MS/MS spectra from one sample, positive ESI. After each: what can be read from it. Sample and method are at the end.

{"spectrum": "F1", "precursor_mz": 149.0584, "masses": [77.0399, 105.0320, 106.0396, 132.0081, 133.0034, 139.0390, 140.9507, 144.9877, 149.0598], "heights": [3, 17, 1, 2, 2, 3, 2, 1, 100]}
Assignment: Small ions: 106.0396 C5H4N3+. Formula: undetermined. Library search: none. It comes off at 12.6 min.

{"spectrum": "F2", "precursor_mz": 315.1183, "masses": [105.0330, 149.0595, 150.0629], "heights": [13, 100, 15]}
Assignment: Formula candidates: C13H19N2O7+ (74% of fragment height). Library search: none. It comes off at 12.7 min.

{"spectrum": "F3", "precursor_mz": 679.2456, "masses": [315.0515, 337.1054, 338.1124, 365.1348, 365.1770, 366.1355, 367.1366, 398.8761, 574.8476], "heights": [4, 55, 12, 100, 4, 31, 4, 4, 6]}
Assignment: Ion C35H35N8O5S+, likely [M+H]+ of C35H34N8O5S; structure open. A better scan would help confirm this. (p = 0.72). It comes off at 12.7 min.
Ranked candidates for C35H34N8O5S [M+H]+: 24% [C-]#[N+]C(=Cc1cc2c(s1)-c1ccc(N(C)CCOC(=O)NCc3ccc(COc4nc(N)nc5nc[nH]c45)cc3)cc1C2(C)C)C(=O)OC; 12% COC(=O)C(C#N)=Cc1cc2c(s1)-c1ccc(N(C)CCOC(=O)NCc3ccc(COc4nc(N)nc5nc[nH]c45)cc3)cc1C2(C)C; 64% something else

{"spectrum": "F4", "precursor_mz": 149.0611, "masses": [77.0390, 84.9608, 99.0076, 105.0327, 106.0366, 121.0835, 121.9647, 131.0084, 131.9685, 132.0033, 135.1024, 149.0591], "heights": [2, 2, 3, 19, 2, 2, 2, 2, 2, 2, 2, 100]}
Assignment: Small ions: 77.0390 C6H5+. Formula: undetermined. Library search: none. It comes off at 12.7 min.

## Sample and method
MS platform: maXis
Run type: blank
Project: Danone fermentation study
